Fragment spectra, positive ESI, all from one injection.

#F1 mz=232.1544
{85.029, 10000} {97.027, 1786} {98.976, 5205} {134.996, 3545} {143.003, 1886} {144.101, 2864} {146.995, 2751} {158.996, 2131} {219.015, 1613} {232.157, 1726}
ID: The ion is C11H22NO4+. Some main peaks are unassigned, so the spectrum may be mixed. RT 41 s.

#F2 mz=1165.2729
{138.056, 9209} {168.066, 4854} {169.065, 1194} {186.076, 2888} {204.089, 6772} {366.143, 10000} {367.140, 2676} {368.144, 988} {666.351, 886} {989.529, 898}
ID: Fragments with one fitting formula: 168.066 C8H10NO3+, 138.056 C7H8NO2+. No formula scored well. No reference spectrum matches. RT 224 s.

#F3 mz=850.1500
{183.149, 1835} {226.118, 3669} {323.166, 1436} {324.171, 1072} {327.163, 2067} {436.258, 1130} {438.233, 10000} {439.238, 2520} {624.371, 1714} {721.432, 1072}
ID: No formula scored well. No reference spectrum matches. RT 254 s.

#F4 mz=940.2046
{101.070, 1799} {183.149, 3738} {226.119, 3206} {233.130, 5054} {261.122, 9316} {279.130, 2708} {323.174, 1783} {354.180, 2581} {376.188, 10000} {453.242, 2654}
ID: Fragments with one fitting formula: 101.070 C4H9N2O+. No formula scored well. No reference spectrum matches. RT 264 s.

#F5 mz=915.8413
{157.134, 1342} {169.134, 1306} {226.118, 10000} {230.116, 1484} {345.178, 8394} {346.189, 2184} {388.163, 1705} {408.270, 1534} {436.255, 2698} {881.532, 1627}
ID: Fragments with one fitting formula: 169.134 C9H17N2O+, 157.134 C8H17N2O+. No formula scored well. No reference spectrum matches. RT 279 s.

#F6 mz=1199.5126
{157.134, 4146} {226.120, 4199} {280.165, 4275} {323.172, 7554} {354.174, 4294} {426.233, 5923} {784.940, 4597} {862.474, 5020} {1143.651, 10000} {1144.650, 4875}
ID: Fragments with one fitting formula: 157.134 C8H17N2O+. No formula scored well. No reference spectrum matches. RT 279 s.

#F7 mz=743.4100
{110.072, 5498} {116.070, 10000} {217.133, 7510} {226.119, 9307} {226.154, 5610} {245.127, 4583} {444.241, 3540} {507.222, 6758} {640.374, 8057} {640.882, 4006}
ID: Fragments with one fitting formula: 116.070 C5H10NO2+. No formula scored well. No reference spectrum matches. RT 279 s.

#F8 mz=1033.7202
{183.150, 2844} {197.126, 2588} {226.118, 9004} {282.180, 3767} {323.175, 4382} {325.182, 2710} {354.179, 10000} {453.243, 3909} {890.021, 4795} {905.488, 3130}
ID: No formula scored well. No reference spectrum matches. RT 281 s.

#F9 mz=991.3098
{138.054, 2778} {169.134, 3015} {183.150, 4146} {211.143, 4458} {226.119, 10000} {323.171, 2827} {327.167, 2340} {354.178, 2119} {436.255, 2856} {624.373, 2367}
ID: Fragments with one fitting formula: 169.134 C9H17N2O+. No formula scored well. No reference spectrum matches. RT 300 s.

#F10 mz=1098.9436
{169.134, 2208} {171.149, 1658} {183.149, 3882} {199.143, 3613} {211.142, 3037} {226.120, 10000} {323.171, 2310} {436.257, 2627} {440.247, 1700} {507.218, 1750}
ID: Fragments with one fitting formula: 169.134 C9H17N2O+. No formula scored well. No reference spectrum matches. RT 301 s.

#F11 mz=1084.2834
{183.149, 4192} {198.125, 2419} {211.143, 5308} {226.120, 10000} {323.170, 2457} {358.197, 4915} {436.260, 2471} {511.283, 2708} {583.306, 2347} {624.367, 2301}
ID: No formula scored well. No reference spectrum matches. RT 301 s.

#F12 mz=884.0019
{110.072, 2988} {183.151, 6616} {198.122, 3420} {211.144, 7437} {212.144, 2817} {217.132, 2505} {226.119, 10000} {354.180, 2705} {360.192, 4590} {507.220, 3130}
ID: No formula scored well. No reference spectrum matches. RT 302 s.

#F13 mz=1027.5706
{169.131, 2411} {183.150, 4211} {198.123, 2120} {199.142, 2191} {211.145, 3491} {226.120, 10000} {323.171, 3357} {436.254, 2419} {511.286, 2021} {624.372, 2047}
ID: No formula scored well. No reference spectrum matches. RT 304 s.

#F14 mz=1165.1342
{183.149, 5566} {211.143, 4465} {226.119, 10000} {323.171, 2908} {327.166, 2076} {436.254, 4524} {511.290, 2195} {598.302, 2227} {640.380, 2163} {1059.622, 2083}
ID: No formula scored well. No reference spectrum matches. RT 306 s.

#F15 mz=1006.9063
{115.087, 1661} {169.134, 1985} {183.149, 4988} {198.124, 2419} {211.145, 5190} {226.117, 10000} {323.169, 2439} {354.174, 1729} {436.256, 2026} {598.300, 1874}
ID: Fragments with one fitting formula: 169.134 C9H17N2O+, 115.087 C5H11N2O+. No formula scored well. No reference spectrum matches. RT 309 s.

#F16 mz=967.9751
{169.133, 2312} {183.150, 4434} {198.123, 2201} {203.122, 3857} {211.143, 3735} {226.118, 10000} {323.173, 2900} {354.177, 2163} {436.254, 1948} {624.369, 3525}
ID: No formula scored well. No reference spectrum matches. RT 309 s.

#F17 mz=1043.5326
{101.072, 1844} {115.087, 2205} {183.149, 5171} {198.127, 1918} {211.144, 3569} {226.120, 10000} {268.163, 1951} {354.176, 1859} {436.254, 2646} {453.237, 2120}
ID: Fragments with one fitting formula: 115.087 C5H11N2O+, 101.072 C4H9N2O+. No formula scored well. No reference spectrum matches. RT 312 s.

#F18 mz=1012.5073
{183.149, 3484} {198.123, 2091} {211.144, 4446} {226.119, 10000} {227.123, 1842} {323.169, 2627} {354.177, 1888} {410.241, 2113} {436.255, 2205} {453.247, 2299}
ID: No formula scored well. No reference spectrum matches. RT 315 s.

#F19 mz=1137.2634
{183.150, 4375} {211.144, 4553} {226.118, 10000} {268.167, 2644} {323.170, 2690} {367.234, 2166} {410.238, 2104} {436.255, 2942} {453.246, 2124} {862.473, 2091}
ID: No formula scored well. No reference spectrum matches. RT 315 s.

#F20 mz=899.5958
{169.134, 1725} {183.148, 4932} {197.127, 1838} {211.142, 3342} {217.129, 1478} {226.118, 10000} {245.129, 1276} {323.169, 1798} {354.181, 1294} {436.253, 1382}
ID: Fragments with one fitting formula: 169.134 C9H17N2O+. No formula scored well. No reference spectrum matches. RT 316 s.

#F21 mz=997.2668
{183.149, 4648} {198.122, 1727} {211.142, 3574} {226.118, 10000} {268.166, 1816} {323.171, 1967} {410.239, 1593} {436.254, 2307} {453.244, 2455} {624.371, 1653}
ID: No formula scored well. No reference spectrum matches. RT 317 s.

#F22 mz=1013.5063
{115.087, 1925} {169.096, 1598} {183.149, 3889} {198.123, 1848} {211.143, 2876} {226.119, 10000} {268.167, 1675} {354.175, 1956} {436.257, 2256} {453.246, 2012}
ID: Fragments with one fitting formula: 115.087 C5H11N2O+. No formula scored well. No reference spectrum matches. RT 320 s.

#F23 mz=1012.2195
{115.085, 3398} {169.133, 3186}[C9H17N2O+] {183.146, 7925} {198.123, 2751} {211.144, 4756} {226.119, 10000} {354.174, 2615} {436.256, 4058} {453.244, 2737} {624.372, 3323}
ID: Best ion formula, uncertain: C32H53N7O22P3S+. RT 323 s.

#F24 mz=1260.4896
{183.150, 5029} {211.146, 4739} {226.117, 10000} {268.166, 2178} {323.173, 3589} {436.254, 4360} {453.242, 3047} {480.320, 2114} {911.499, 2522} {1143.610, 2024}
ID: No formula scored well. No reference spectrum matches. RT 327 s.

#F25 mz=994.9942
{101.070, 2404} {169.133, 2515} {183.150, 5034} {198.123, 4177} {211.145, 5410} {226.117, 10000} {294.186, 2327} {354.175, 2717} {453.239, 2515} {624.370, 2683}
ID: Fragments with one fitting formula: 101.070 C4H9N2O+. No formula scored well. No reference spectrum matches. RT 328 s.

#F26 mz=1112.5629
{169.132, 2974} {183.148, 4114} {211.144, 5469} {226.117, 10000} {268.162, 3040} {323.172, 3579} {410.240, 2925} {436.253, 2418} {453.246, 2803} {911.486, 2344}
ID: No formula scored well. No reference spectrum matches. RT 329 s.

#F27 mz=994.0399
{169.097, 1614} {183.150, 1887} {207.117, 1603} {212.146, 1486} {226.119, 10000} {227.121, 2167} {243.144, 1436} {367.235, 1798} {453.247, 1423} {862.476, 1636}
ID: Fragments with one fitting formula: 169.097 C8H13N2O2+. No formula scored well. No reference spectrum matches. RT 336 s.

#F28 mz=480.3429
{86.096, 1698}[C5H12N+] {104.107, 4768}[C5H14NO+] {125.000, 2637}[C2H6O4P+] {167.980, 1433} {181.026, 2600}[C5H10O5P+] {184.073, 10000}[C5H15NO4P+] {339.287, 4302} {340.291, 1046} {421.207, 1479} {480.345, 7686}[C24H51NO6P+ (precursor)]
ID: Ion C24H51NO6P+, likely [M+H]+ of C24H50NO6P; structure open. Likely class: Glycerophospholipids. RT 402 s.

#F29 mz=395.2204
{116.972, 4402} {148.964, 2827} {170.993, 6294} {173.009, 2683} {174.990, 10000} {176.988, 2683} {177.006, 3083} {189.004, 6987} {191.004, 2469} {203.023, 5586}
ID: Fragments with one fitting formula: 173.009 C6H5O6+. No formula scored well. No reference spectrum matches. RT 505 s.

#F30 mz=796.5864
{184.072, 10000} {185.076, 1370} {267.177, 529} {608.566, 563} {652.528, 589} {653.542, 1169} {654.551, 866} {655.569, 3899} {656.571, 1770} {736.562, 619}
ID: The ion is C45H83NO8P+. RT 536 s.

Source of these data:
Sample origin: Homo sapiens
Mass spectrometer: maXis
Sample: extract: methanol-water (4:1); method: positive ESI, C18 RP-UPLC, maXis Impact, 5 uL injection; material: breast milk; clinical group: healthy
